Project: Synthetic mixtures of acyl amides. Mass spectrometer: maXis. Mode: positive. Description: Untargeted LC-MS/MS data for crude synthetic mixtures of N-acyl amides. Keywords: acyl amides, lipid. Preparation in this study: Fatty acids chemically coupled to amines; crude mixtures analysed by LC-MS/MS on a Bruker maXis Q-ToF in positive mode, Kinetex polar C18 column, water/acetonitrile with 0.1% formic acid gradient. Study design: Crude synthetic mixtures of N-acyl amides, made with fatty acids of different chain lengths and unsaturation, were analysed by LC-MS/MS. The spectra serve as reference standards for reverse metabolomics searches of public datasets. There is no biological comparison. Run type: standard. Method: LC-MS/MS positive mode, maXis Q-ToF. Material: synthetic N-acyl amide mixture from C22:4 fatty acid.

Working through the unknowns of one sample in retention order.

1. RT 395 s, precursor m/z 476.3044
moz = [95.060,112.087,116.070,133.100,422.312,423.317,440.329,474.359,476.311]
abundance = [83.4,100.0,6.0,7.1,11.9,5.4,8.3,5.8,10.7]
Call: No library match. No confident formula. By mass alone: 112.087 C5H10N3+, 95.060 C5H7N2+.

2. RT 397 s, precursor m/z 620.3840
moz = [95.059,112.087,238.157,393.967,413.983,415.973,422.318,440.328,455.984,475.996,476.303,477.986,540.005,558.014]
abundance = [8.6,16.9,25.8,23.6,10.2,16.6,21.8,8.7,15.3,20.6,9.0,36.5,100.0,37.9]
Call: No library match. No confident formula. By mass alone: 112.087 C5H10N3+.

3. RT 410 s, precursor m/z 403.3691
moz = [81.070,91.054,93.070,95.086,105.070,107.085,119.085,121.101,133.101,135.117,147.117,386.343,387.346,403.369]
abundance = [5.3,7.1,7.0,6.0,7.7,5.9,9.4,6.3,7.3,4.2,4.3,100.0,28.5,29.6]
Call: A weak lead: FA 22:4 amide of putrescine, C26H46N2O, [M+H]+. Estimated probability 0.77.
Peak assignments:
  m/z 403.369 precursor
  m/z 386.343 C26H44NO+ (NH3 lost)
  m/z 147.117 C11H15+
  m/z 135.117 C10H15+
  m/z 133.101 C10H13+
  m/z 121.101 C9H13+
  m/z 119.085 C9H11+
  m/z 107.085 C8H11+
  m/z 105.070 C8H9+
  m/z 95.086 C7H11+
  m/z 93.070 C7H9+
  m/z 91.054 C7H7+
  m/z 81.070 C6H9+

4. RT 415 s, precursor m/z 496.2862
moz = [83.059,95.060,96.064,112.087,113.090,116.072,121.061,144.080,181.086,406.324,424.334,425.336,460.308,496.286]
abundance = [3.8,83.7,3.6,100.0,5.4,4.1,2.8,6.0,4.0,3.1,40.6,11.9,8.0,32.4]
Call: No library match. No confident formula. By mass alone: 112.087 C5H10N3+, 95.060 C5H7N2+.

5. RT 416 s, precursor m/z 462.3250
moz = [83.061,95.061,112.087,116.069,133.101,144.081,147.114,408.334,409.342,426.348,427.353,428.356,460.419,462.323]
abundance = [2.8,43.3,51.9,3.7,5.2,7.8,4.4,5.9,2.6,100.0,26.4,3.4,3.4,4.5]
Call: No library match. No confident formula. Precursor loses HCl to 426.348. By mass alone: 144.081 C10H10N+, 133.101 C10H13+, 112.087 C5H10N3+, 95.061 C5H7N2+.

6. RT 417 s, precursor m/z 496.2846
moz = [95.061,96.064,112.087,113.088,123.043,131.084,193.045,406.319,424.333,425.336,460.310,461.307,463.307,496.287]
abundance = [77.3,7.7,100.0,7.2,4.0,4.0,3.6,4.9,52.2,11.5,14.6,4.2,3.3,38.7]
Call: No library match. No confident formula. Precursor loses HCl to 460.310. By mass alone: 112.087 C5H10N3+, 95.061 C5H7N2+.

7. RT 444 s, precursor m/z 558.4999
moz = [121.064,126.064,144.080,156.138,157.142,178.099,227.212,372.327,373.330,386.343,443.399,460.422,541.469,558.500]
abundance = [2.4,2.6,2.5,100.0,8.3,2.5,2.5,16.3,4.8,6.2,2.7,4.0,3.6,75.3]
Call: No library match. Tentative formulas, best first: C35H64N3O2+ (61% of fragment height); C33H69NO3P+ (40% of fragment height). Top candidate: [M+H]+ of C35H63N3O2. Under C35H64N3O2+: assigned ions: 386.343 C26H44NO+, 372.327 C25H42NO+, 156.138 C9H18NO+.

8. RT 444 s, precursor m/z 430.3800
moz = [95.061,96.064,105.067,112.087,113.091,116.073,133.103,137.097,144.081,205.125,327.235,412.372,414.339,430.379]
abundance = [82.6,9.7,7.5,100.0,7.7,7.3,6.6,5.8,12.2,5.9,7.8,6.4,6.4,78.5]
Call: Ion C27H48N3O+, likely [M+H]+ of C27H47N3O; structure open. A better scan would help confirm this. Estimated probability 0.86.
Peak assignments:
  m/z 430.379 precursor
  m/z 144.081 C10H10N+
  m/z 137.097 C9H13O+
  m/z 112.087 C5H10N3+
  m/z 95.061 C5H7N2+
